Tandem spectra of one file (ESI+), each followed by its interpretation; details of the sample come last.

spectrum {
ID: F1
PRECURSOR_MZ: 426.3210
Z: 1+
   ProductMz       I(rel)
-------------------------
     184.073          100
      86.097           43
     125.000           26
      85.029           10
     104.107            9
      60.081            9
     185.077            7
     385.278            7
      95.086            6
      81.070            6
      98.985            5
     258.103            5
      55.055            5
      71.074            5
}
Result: Low-mass fragments fit 104.107 C5H14NO+, 95.086 C7H11+, 86.097 C5H12N+, 85.029 C4H5O2+, 81.070 C6H9+, 60.081 C3H10N+. Elutes at 6.9 min.

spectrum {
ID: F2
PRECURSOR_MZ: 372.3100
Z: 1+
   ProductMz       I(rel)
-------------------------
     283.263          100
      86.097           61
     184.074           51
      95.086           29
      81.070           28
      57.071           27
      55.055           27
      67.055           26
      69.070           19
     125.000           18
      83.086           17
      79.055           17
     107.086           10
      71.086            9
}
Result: Low-mass fragments fit 107.086 C8H11+, 95.086 C7H11+, 86.097 C5H12N+, 83.086 C6H11+, 81.070 C6H9+, 79.055 C6H7+, 71.086 C5H11+, 69.070 C5H9+, 67.055 C5H7+, 57.071 C4H9+, 55.055 C4H7+. Elutes at 6.9 min.

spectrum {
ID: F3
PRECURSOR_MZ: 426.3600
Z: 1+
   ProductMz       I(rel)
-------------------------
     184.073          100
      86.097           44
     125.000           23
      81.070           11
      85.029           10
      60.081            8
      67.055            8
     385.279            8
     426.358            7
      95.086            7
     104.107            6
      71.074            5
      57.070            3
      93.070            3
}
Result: Low-mass fragments fit 104.107 C5H14NO+, 95.086 C7H11+, 86.097 C5H12N+, 85.029 C4H5O2+, 81.070 C6H9+, 67.055 C5H7+, 60.081 C3H10N+. Elutes at 6.9 min.

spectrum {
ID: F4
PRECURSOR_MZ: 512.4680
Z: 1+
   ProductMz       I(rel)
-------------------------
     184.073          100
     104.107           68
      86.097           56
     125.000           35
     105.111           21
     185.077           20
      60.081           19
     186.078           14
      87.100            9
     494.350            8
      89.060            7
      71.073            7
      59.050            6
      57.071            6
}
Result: Low-mass fragments fit 104.107 C5H14NO+, 89.060 C4H9O2+, 86.097 C5H12N+, 60.081 C3H10N+, 59.050 C3H7O+, 57.071 C4H9+. Elutes at 6.9 min.

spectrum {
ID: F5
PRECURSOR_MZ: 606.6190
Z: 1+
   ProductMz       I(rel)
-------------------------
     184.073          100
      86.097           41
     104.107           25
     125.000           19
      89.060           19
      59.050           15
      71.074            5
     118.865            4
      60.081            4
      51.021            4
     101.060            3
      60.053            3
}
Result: Low-mass fragments fit 104.107 C5H14NO+, 89.060 C4H9O2+, 86.097 C5H12N+, 59.050 C3H7O+. Elutes at 6.9 min.

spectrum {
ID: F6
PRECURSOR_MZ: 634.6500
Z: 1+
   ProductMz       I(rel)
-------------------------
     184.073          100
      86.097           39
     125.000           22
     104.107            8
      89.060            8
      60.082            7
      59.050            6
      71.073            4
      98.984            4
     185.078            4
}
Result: Low-mass fragments fit 104.107 C5H14NO+, 89.060 C4H9O2+, 86.097 C5H12N+, 60.082 C3H10N+, 59.050 C3H7O+. Elutes at 6.9 min.

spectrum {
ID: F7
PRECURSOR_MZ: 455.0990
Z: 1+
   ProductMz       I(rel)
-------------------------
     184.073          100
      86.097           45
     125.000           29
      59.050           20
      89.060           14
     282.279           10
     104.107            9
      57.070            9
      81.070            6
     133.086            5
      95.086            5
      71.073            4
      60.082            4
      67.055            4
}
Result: Low-mass fragments fit 104.107 C5H14NO+, 89.060 C4H9O2+, 86.097 C5H12N+, 81.070 C6H9+, 59.050 C3H7O+, 57.070 C4H9+. Elutes at 6.9 min.

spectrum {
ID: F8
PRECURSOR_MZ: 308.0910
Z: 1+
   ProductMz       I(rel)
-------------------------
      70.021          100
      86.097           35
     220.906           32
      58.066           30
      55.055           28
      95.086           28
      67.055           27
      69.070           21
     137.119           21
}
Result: Low-mass fragments fit 95.086 C7H11+, 86.097 C5H12N+, 69.070 C5H9+, 67.055 C5H7+, 58.066 C3H8N+, 55.055 C4H7+. Elutes at 6.9 min.

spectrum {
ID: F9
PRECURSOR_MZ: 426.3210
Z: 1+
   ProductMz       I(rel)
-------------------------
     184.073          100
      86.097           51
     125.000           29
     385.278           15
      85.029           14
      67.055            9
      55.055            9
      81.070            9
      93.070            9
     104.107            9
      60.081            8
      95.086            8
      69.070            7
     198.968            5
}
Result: Low-mass fragments fit 104.107 C5H14NO+, 95.086 C7H11+, 93.070 C7H9+, 86.097 C5H12N+, 85.029 C4H5O2+, 81.070 C6H9+, 69.070 C5H9+, 67.055 C5H7+, 60.081 C3H10N+, 55.055 C4H7+. Elutes at 6.9 min.

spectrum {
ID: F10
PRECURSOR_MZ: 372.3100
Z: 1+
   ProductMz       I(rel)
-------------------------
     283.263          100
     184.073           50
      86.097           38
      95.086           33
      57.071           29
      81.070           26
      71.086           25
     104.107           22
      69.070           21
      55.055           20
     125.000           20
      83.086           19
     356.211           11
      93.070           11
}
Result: Low-mass fragments fit 104.107 C5H14NO+, 95.086 C7H11+, 93.070 C7H9+, 86.097 C5H12N+, 83.086 C6H11+, 81.070 C6H9+, 71.086 C5H11+, 69.070 C5H9+, 57.071 C4H9+, 55.055 C4H7+. Elutes at 6.9 min.

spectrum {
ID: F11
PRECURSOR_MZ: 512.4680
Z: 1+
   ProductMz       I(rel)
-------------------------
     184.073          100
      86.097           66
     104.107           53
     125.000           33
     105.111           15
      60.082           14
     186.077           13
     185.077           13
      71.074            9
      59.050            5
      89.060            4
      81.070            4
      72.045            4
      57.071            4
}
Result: Low-mass fragments fit 104.107 C5H14NO+, 86.097 C5H12N+, 60.082 C3H10N+. Elutes at 6.9 min.

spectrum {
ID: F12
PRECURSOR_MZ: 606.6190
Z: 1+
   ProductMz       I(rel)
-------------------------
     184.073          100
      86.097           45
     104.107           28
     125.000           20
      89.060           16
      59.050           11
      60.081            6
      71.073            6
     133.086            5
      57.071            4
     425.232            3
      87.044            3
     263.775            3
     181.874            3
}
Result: Low-mass fragments fit 104.107 C5H14NO+, 89.060 C4H9O2+, 86.097 C5H12N+, 60.081 C3H10N+, 59.050 C3H7O+. Elutes at 6.9 min.

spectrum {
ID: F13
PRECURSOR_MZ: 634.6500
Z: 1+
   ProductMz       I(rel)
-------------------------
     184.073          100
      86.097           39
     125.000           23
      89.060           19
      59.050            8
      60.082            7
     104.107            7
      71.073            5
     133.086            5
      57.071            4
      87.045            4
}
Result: Low-mass fragments fit 104.107 C5H14NO+, 89.060 C4H9O2+, 86.097 C5H12N+, 60.082 C3H10N+, 59.050 C3H7O+. Elutes at 6.9 min.

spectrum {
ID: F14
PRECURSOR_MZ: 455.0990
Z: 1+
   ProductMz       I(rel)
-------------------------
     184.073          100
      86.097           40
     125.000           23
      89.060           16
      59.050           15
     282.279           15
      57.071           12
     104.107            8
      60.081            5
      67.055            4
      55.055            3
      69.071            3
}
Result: Low-mass fragments fit 104.107 C5H14NO+, 89.060 C4H9O2+, 86.097 C5H12N+, 59.050 C3H7O+, 57.071 C4H9+. Elutes at 6.9 min.

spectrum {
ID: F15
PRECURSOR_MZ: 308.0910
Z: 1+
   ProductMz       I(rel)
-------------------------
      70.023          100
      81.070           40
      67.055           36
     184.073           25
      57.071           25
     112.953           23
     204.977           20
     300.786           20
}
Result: Low-mass fragments fit 81.070 C6H9+, 67.055 C5H7+, 57.071 C4H9+. Elutes at 7.0 min.

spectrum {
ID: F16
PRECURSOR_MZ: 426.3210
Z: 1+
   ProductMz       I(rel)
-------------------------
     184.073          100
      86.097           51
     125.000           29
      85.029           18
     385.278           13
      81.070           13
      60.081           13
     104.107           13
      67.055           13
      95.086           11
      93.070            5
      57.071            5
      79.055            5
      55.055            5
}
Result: Low-mass fragments fit 104.107 C5H14NO+, 95.086 C7H11+, 93.070 C7H9+, 86.097 C5H12N+, 85.029 C4H5O2+, 81.070 C6H9+, 79.055 C6H7+, 67.055 C5H7+, 60.081 C3H10N+, 57.071 C4H9+. Elutes at 7.0 min.

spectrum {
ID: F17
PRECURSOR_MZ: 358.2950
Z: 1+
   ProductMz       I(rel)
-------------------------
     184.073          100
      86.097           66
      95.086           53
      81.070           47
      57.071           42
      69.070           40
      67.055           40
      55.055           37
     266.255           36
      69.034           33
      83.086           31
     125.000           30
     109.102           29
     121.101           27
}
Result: Low-mass fragments fit 109.102 C8H13+, 95.086 C7H11+, 86.097 C5H12N+, 83.086 C6H11+, 81.070 C6H9+, 69.070 C5H9+, 67.055 C5H7+, 57.071 C4H9+, 55.055 C4H7+. Elutes at 7.0 min.

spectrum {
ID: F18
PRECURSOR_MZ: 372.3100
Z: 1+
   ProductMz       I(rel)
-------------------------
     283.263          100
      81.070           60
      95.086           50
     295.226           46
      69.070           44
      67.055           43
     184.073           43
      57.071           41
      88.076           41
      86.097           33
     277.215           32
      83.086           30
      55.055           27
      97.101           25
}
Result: Formula candidates: C21H42NO4+ (100% of fragment height). Under C21H42NO4+: main product ions: 295.226 C18H31O3+, 283.263 C18H35O2+, 277.215 C18H29O2+, 97.101 C7H13+, 95.086 C7H11+, 83.086 C6H11+, 81.070 C6H9+, 69.070 C5H9+, 67.055 C5H7+, 57.071 C4H9+, 55.055 C4H7+. Elutes at 7.0 min.

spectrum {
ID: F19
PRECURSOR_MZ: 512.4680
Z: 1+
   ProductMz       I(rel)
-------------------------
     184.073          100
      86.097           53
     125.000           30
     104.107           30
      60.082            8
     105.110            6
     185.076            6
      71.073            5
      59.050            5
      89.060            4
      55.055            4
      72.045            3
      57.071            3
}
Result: Low-mass fragments fit 104.107 C5H14NO+, 86.097 C5H12N+, 60.082 C3H10N+. Elutes at 7.0 min.

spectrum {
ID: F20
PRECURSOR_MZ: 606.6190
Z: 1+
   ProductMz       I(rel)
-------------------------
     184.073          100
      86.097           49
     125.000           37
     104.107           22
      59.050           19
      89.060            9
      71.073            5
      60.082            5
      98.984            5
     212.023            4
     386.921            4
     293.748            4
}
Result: Low-mass fragments fit 104.107 C5H14NO+, 89.060 C4H9O2+, 86.097 C5H12N+, 60.082 C3H10N+, 59.050 C3H7O+. Elutes at 7.0 min.

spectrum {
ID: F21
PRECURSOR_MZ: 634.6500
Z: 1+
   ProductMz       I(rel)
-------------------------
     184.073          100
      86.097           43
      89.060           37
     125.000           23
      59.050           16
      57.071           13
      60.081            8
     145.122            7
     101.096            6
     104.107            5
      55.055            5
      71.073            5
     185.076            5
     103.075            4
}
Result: Low-mass fragments fit 104.107 C5H14NO+, 89.060 C4H9O2+, 86.097 C5H12N+, 60.081 C3H10N+, 59.050 C3H7O+, 57.071 C4H9+, 55.055 C4H7+. Elutes at 7.0 min.

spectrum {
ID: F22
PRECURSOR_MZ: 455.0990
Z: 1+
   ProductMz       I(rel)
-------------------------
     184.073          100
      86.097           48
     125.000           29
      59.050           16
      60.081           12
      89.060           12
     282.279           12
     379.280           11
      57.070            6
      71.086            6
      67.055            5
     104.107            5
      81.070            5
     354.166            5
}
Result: Low-mass fragments fit 104.107 C5H14NO+, 89.060 C4H9O2+, 86.097 C5H12N+, 81.070 C6H9+, 71.086 C5H11+, 67.055 C5H7+, 60.081 C3H10N+, 59.050 C3H7O+, 57.070 C4H9+. Elutes at 7.0 min.

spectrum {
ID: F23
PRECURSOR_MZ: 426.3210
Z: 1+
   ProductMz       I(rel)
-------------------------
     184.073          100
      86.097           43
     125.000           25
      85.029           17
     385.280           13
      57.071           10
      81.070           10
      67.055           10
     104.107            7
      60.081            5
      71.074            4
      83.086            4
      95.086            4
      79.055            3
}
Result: Low-mass fragments fit 104.107 C5H14NO+, 86.097 C5H12N+, 85.029 C4H5O2+, 81.070 C6H9+, 67.055 C5H7+, 57.071 C4H9+. Elutes at 7.0 min.

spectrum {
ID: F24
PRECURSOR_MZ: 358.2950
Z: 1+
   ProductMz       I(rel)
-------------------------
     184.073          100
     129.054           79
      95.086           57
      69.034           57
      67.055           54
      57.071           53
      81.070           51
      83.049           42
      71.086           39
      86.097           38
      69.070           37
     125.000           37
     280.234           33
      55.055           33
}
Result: Low-mass fragments fit 95.086 C7H11+, 86.097 C5H12N+, 81.070 C6H9+, 71.086 C5H11+, 69.070 C5H9+, 67.055 C5H7+, 57.071 C4H9+, 55.055 C4H7+. Elutes at 7.0 min.

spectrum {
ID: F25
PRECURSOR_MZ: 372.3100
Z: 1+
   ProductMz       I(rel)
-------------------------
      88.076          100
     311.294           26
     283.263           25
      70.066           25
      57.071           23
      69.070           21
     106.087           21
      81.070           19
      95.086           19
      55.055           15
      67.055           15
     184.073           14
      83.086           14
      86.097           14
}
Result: Tentative composition C21H42NO4+. Elutes at 7.0 min.
Assigned peaks: 311.294 C20H39O2+ | 283.263 C18H35O2+ | 95.086 C7H11+ | 83.086 C6H11+ | 81.070 C6H9+ | 69.070 C5H9+ | 67.055 C5H7+ | 57.071 C4H9+ | 55.055 C4H7+

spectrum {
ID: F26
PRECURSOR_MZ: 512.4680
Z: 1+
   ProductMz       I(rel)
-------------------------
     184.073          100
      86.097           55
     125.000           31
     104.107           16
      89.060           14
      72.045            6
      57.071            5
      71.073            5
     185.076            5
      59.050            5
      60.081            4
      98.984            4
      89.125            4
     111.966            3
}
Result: Low-mass fragments fit 104.107 C5H14NO+, 89.060 C4H9O2+, 86.097 C5H12N+, 72.045 C3H6NO+, 57.071 C4H9+. Elutes at 7.0 min.

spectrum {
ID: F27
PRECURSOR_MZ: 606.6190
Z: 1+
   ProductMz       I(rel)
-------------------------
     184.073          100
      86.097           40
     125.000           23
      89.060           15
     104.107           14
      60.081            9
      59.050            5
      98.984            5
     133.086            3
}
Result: Low-mass fragments fit 104.107 C5H14NO+, 89.060 C4H9O2+, 86.097 C5H12N+, 60.081 C3H10N+, 59.050 C3H7O+. Elutes at 7.0 min.

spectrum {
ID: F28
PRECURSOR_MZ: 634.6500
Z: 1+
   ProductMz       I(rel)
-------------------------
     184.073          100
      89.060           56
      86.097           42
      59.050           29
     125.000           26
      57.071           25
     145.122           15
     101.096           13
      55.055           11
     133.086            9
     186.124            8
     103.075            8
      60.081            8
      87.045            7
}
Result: Low-mass fragments fit 89.060 C4H9O2+, 87.045 C4H7O2+, 86.097 C5H12N+, 60.081 C3H10N+, 59.050 C3H7O+, 57.071 C4H9+, 55.055 C4H7+. Elutes at 7.0 min.

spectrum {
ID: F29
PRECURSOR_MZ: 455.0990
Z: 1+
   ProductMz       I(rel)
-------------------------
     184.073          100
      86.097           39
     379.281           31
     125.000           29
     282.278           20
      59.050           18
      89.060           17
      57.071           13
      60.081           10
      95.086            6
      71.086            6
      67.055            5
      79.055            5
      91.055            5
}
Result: Low-mass fragments fit 95.086 C7H11+, 89.060 C4H9O2+, 86.097 C5H12N+, 79.055 C6H7+, 71.086 C5H11+, 67.055 C5H7+, 60.081 C3H10N+, 59.050 C3H7O+, 57.071 C4H9+. Elutes at 7.0 min.

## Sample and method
Organism: Papio
Mass spectrometer: Q Exactive
Preparation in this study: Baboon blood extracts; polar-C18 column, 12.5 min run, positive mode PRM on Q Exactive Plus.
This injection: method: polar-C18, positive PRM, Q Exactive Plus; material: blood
Data set: Massive UTEP BB Pos PRM 04192019
